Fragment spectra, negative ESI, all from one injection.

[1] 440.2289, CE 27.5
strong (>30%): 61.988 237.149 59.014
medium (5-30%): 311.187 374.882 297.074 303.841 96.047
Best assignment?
Ion formula probably C22H34NO8-. Confidence 0.74.
Peak assignments: 59.014 C2H3O2-; 96.047 C5H6NO-; 237.149 C14H21O3-; 311.187 C17H27O5-

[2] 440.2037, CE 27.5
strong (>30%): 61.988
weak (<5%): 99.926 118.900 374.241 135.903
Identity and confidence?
Candidate ion formulas, none certain: C20H30N3O8- (47% of fragment height).

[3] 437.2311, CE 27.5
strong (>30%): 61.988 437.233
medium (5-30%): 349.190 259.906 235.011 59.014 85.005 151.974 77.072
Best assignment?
Low-mass fragments fit 77.072 C2H9N2O-, 59.014 C2H3O2-.

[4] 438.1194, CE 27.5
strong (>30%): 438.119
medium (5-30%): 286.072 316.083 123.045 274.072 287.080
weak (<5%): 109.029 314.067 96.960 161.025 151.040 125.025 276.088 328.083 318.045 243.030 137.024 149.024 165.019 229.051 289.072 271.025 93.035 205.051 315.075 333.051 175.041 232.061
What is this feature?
Ion formula probably C23H20NO8-. Confidence 0.83.
Peak assignments: 93.035 C6H5O-; 109.029 C6H5O2-; 123.045 C7H7O2-; 125.025 C6H5O3-; 137.024 C7H5O3-; 149.024 C8H5O3-; 151.040 C8H7O3-; 161.025 C9H5O3-; 165.019 C8H5O4-; 175.041 C10H7O3-; 205.051 C11H9O4-; 229.051 C13H9O4-; 243.030 C13H7O5-; 274.072 C14H12NO5-; 276.088 C14H14NO5-; 286.072 C15H12NO5-; 287.080 C15H13NO5-•; 289.072 C15H13O6-; 314.067 C16H12NO6-; 315.075 C16H13NO6-•; 316.083 C16H14NO6-; 328.083 C17H14NO6-; 438.119 precursor

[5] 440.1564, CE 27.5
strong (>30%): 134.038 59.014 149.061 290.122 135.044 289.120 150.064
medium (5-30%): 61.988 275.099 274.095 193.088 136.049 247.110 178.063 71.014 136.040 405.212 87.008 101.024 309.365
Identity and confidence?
Low-mass fragments fit 87.008 C3H3O3-, 71.014 C3H3O2-, 59.014 C2H3O2-.

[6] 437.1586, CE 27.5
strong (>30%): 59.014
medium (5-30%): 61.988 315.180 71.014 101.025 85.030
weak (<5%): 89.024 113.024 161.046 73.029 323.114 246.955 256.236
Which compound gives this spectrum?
Low-mass fragments fit 101.025 C4H5O3-, 85.030 C4H5O2-, 71.014 C3H3O2-, 59.014 C2H3O2-.

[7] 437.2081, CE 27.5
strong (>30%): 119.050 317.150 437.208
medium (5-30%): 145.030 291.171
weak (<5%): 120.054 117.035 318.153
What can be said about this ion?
Ion formula probably C25H29N2O5-. Confidence 0.87.
Peak assignments: 119.050 C8H7O-; 145.030 C9H5O2-; 291.171 C16H23N2O3-; 317.150 C17H21N2O4-; 437.208 precursor

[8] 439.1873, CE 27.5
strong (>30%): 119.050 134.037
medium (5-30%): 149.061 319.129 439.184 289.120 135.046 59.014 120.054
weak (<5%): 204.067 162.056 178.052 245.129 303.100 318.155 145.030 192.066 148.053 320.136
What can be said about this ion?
Ion formula probably C24H27N2O6-. Confidence 0.79.
Peak assignments: 59.014 C2H3O2-; 119.050 C8H7O-; 134.037 C8H6O2-•; 135.046 C8H7O2-; 149.061 C9H9O2-; 162.056 C9H8NO2-; 204.067 C11H10NO3-; 289.120 C15H17N2O4-; 439.184 precursor

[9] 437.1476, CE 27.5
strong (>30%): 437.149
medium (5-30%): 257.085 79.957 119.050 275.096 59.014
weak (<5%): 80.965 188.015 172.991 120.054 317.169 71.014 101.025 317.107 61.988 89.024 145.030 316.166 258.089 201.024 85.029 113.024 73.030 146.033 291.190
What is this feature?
Neutral losses: C6H10O5 to 275.096, C6H12O6 to 257.085. Low-mass fragments fit 101.025 C4H5O3-, 89.024 C3H5O3-, 71.014 C3H3O2-, 59.014 C2H3O2-.

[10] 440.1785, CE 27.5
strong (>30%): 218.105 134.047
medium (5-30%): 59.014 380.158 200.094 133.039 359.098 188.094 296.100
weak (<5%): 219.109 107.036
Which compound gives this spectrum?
Ion formula probably C18H26N5O8-. Confidence 0.61.
Peak assignments: 59.014 C2H3O2-; 133.039 C5H3N5-•; 134.047 C5H4N5-; 188.094 C9H10N5-; 296.100 C11H14N5O5-; 380.158 C16H22N5O6-

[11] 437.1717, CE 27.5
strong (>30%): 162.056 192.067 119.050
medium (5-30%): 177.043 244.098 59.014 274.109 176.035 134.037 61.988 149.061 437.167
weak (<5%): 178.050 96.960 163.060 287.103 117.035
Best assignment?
Ion formula probably C24H25N2O6-. Confidence 0.72.
Peak assignments: 59.014 C2H3O2-; 119.050 C8H7O-; 134.037 C8H6O2-•; 149.061 C9H9O2-; 162.056 C9H8NO2-; 176.035 C9H6NO3-; 177.043 C9H7NO3-•; 178.050 C9H8NO3-; 192.067 C10H10NO3-; 244.098 C14H14NO3-; 274.109 C15H16NO4-; 437.167 precursor

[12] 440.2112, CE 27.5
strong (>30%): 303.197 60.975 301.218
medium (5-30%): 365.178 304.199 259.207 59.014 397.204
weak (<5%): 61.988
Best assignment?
Candidate ion formulas, none certain: C22H34NO6S- (74% of fragment height). The first would be C22H35NO6S as [M-H]-. Assuming C22H34NO6S-: fragments: 303.197 C19H27O3-, 301.218 C20H29O2-, 259.207 C18H27O-, 60.975 CHOS-, 59.014 C2H3O2-.

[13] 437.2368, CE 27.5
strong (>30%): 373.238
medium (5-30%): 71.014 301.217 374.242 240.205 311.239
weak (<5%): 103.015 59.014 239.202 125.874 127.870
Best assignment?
Candidate ion formulas, none certain: C24H37O5S- (68% of fragment height). The first would be C24H38O5S as [M-H]-. Assuming C24H37O5S-: main product ions: 373.238 C23H33O4-, 311.239 C22H31O-, 301.217 C20H29O2-, 71.014 C3H3O2-.

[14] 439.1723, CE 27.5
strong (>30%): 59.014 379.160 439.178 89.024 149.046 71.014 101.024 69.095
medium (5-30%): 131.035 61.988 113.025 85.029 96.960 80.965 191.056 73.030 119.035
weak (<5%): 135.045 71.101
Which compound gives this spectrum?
Low-mass fragments fit 149.046 C5H9O5-, 131.035 C5H7O4-, 119.035 C4H7O4-, 113.025 C5H5O3-, 101.024 C4H5O3-, 89.024 C3H5O3-, 85.029 C4H5O2-, 73.030 C3H5O2-, 71.014 C3H3O2-, 59.014 C2H3O2-.

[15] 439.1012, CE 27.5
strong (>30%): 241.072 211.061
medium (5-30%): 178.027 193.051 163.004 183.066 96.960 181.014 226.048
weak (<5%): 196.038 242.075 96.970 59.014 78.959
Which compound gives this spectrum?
Ion formula probably C17H24ClO11-. Confidence 0.51.
Peak assignments: 178.027 C9H6O4-•; 181.014 C8H5O5-; 183.066 C9H11O4-; 193.051 C10H9O4-; 211.061 C10H11O5-; 241.072 C11H13O6-

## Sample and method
Source given for the study: Sagittaria trifolia
Acquired on: Q Exactive
Dataset: Reference metabolome of Sagittaria trifolia, several tissues, redundant spectra removed
